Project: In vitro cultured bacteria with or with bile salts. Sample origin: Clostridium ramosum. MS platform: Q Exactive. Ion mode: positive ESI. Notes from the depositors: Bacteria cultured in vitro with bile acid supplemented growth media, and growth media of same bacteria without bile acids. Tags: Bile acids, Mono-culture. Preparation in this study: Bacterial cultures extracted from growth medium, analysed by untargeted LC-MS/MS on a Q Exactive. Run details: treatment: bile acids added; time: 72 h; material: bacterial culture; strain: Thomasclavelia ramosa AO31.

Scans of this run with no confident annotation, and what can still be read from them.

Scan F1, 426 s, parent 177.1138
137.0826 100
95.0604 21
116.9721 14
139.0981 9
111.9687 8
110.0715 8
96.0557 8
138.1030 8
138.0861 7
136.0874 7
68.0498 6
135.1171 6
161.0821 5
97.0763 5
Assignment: Ion formula probably C9H13N4+. Another ion of the same compound would help confirm this. Estimated probability 0.84.

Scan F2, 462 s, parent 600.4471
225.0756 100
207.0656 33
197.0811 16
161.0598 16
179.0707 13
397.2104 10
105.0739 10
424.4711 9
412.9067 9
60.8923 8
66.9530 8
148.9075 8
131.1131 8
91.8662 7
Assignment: Likely formula C33H58O8 ([M+NH4]+, ion C33H62NO8+). A better scan would help confirm this. Estimated probability 0.77.

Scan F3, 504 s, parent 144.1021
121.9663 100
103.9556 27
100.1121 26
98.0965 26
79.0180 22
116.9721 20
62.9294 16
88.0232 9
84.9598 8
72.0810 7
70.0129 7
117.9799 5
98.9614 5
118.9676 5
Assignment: Composition C7H14NO2+; not identified further. A better scan would help confirm this. Much of the strong signal is not assigned to this ion.
